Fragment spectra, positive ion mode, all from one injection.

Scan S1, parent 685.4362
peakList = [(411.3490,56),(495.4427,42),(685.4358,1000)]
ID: Ion formula C42H63NaO4P+; adduct and structure open. This ion alone may not settle the call. RT 703 s.

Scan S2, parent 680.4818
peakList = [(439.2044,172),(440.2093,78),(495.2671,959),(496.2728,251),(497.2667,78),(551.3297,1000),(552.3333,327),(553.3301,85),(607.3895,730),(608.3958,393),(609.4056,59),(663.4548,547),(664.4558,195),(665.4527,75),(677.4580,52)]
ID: [M+NH4]+ of C42H63O4P, probably Tris(2,4-di-tert-butylphenyl)phosphate, CC(C)(C)c1ccc(OP(=O)(Oc2ccc(C(C)(C)C)cc2C(C)(C)C)Oc2ccc(C(C)(C)C)cc2C(C)(C)C)c(C(C)(C)C)c1. RT 709 s.
Peak formulas, by exact mass: 663.4548 C42H64O4P+ loss of NH3; 609.4056 C38H58O4P+ loss of C4H9N; 608.3958 C38H57O4P+•; 607.3895 C38H56O4P+ loss of C4H11N; 551.3297 C34H48O4P+; 495.2671 C30H40O4P+; 439.2044 C26H32O4P+
Candidates for C42H63O4P [M+NH4]+, with the chance of each: Tris(2,4-di-tert-butylphenyl)phosphate, CC(C)(C)c1ccc(OP(=O)(Oc2ccc(C(C)(C)C)cc2C(C)(C)C)Oc2ccc(C(C)(C)C)cc2C(C)(C)C)c(C(C)(C)C)c1, p=0.80; other, p=0.20

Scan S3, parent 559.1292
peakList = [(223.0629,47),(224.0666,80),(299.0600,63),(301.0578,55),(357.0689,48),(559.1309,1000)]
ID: Reads as siloxane background ion. RT 536 s.

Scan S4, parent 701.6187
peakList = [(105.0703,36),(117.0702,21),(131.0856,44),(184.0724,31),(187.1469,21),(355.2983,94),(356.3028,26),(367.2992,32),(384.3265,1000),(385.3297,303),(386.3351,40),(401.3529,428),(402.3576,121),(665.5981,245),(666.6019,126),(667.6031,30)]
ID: Ion formula probably C44H81N2O4+. Class: Fatty Acyls. RT 575 s.
Peak formulas, by exact mass: 665.5981 C44H77N2O2+ loss of 2 H2O; 401.3529 C26H45N2O+; 384.3265 C26H42NO+; 131.0856 C10H11+
Candidates for C44H80N2O4 [M+H]+, with the chance of each: CCCCCCC(O)CCCCCCCCCCC(=O)NCc1cccc(CNC(=O)CCCCCCCCCCC(O)CCCCCC)c1, p=0.28; CCCCCCC(O)CCCCCCCCCCC(=O)NCc1ccc(CNC(=O)CCCCCCCCCCC(O)CCCCCC)cc1, p=0.17; CCCCCCCC(O)CCCCCCCCCC(=O)NCc1cccc(CNC(=O)CCCCCCCCCC(O)CCCCCCC)c1, p=0.03; other, p=0.52

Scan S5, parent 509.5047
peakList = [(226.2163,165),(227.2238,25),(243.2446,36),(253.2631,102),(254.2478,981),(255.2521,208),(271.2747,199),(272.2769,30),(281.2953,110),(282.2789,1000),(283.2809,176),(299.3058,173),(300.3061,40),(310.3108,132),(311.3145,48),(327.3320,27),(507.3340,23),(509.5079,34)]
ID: [M+H]+ of C32H64N2O2; a weak lead is N-[2-(tetradecanoylamino)ethyl]hexadecanamide, CCCCCCCCCCCCCCCC(=O)NCCNC(=O)CCCCCCCCCCCCC or something close to it. Class: Fatty Acyls. RT 670 s.
Peak formulas, by exact mass: 509.5079 C32H65N2O2+ (precursor); 310.3108 C20H40NO+; 299.3058 C18H39N2O+; 282.2789 C18H36NO+; 281.2953 C18H37N2+; 271.2747 C16H35N2O+; 254.2478 C16H32NO+; 253.2631 C16H33N2+; 226.2163 C14H28NO+
Candidates for C32H64N2O2 [M+H]+, with the chance of each: N-[2-(tetradecanoylamino)ethyl]hexadecanamide, CCCCCCCCCCCCCCCC(=O)NCCNC(=O)CCCCCCCCCCCCC, p=0.50; other, p=0.50

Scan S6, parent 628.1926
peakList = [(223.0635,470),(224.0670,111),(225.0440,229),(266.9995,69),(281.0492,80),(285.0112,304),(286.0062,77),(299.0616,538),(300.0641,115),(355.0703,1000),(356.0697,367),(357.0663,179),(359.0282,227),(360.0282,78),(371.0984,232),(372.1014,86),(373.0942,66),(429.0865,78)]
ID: Reads as siloxane background ion. RT 571 s.

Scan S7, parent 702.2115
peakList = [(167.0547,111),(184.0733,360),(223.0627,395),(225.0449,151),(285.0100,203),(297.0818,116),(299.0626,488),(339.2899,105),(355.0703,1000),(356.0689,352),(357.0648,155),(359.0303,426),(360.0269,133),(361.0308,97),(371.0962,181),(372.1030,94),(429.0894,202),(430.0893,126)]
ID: Reads as siloxane background ion. RT 602 s.

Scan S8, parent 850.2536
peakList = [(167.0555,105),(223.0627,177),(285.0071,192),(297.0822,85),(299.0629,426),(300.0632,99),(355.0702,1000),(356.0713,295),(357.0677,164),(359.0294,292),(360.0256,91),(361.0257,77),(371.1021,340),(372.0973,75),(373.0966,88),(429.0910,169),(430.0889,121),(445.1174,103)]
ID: Reads as siloxane background ion. RT 657 s.

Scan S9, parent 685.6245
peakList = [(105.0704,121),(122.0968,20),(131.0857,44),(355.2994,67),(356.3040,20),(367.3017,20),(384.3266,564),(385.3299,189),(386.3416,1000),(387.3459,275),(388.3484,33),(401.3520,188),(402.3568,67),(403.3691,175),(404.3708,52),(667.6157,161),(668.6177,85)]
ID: Ion formula probably C44H81N2O3+. RT 665 s.
Peak formulas, by exact mass: 667.6157 C44H79N2O2+ loss of H2O; 403.3691 C26H47N2O+; 401.3520 C26H45N2O+; 386.3416 C26H44NO+; 384.3266 C26H42NO+; 355.2994 C25H39O+; 131.0857 C10H11+; 105.0704 C8H9+
Candidates for C44H80N2O3 [M+H]+, with the chance of each: CCCCCCCCCCCCCCCCCC(=O)NCc1cccc(CNC(=O)CCCCCCCCCCC(O)CCCCCC)c1, p=0.26; other, p=0.74

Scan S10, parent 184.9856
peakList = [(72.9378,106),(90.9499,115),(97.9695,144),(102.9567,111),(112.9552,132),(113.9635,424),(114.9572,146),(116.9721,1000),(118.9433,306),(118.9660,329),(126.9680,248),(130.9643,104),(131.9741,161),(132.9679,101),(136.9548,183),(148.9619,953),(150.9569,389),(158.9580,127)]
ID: Reads as inorganic or metal-containing ion. RT 796 s.

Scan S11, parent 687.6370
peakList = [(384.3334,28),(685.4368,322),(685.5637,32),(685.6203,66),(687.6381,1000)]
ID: Ion formula C42H84N2NaO3+; adduct and structure open. This ion alone may not settle the call. RT 680 s.

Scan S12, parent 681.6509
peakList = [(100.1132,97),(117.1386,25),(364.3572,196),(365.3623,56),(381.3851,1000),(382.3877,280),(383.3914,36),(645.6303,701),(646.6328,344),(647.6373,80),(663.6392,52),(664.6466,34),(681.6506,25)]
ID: [M+H]+ of C42H84N2O4; a weak lead is CCCCCCC(O)CCCCCCCCCCC(=O)NCCCCCCNC(=O)CCCCCCCCCCC(O)CCCCCC or something close to it. RT 579 s.
Peak formulas, by exact mass: 681.6506 C42H85N2O4+ (precursor); 663.6392 C42H83N2O3+ loss of H2O; 645.6303 C42H81N2O2+ loss of 2 H2O; 381.3851 C24H49N2O+; 364.3572 C24H46NO+; 100.1132 C6H14N+
Candidates for C42H84N2O4 [M+H]+, with the chance of each: CCCCCCC(O)CCCCCCCCCCC(=O)NCCCCCCNC(=O)CCCCCCCCCCC(O)CCCCCC, p=0.51; CCCCCCCCC(O)CCCCCCCCC(=O)NCCCCCCNC(=O)CCCCCCCCC(O)CCCCCCCC, p=0.04; other, p=0.45

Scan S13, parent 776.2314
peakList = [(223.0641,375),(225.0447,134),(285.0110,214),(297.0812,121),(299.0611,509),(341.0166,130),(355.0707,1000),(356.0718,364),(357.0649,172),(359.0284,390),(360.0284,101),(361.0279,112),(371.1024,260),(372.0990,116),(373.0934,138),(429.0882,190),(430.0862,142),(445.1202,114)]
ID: Reads as siloxane background ion. RT 630 s.

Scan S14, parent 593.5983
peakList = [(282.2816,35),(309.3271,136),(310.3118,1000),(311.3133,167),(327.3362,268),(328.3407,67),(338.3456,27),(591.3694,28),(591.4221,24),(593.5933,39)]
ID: [M+H]+ of C38H76N2O2; probably CCCCCCCCCCCCCCCCCC(=O)NCCNC(=O)CCCCCCCCCCCCCCCCC or a near isomer. Class: Fatty Acyls. RT 713 s.
Peak formulas, by exact mass: 593.5933 C38H77N2O2+ (precursor); 327.3362 C20H43N2O+; 310.3118 C20H40NO+; 309.3271 C20H41N2+
Candidates for C38H76N2O2 [M+H]+, with the chance of each: CCCCCCCCCCCCCCCCCC(=O)NCCNC(=O)CCCCCCCCCCCCCCCCC, p=0.75; other, p=0.25

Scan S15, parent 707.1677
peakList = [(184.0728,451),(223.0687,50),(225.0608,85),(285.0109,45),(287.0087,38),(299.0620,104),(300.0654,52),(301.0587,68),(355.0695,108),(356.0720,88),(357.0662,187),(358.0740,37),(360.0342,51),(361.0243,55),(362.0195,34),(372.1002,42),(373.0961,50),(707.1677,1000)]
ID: Reads as siloxane background ion. A better scan would help confirm this. RT 602 s.

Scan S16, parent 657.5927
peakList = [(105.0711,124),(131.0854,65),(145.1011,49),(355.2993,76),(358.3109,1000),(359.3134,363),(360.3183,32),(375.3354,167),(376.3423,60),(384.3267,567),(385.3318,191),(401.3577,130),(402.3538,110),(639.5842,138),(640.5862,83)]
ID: Ion formula probably C42H77N2O3+. RT 633 s.
Peak formulas, by exact mass: 639.5842 C42H75N2O2+ loss of H2O; 384.3267 C26H42NO+; 375.3354 C24H43N2O+; 358.3109 C24H40NO+; 355.2993 C25H39O+; 145.1011 C11H13+; 131.0854 C10H11+; 105.0711 C8H9+

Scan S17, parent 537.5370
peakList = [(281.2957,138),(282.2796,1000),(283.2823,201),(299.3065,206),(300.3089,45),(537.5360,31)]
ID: [M+H]+ of C34H68N2O2; a weak lead is N-[2-(hexadecanoylamino)ethyl]hexadecanamide, CCCCCCCCCCCCCCCC(=O)NCCNC(=O)CCCCCCCCCCCCCCC or something close to it. Class: Fatty Acyls. RT 719 s.
Peak formulas, by exact mass: 537.5360 C34H69N2O2+ (precursor); 299.3065 C18H39N2O+; 282.2796 C18H36NO+; 281.2957 C18H37N2+
Candidates for C34H68N2O2 [M+H]+, with the chance of each: N-[2-(hexadecanoylamino)ethyl]hexadecanamide, CCCCCCCCCCCCCCCC(=O)NCCNC(=O)CCCCCCCCCCCCCCC, p=0.68; other, p=0.32

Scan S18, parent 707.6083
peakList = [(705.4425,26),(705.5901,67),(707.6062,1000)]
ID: Ion formula probably C44H84ClN2S+. A better scan would help confirm this. RT 665 s.

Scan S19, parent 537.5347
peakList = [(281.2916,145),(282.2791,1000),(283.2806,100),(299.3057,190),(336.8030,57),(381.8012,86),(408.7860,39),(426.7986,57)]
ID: Ranked ion formulas (unconfirmed): C34H69N2O2+ 0.21. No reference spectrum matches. RT 651 s.

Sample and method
Mass spectrometer: maXis
Sample metadata: run type: blank; method: C18 UHPLC, positive mode, maXis Impact
Dataset: GFOP - Food - Beverage - plate28 beverage
MassIVE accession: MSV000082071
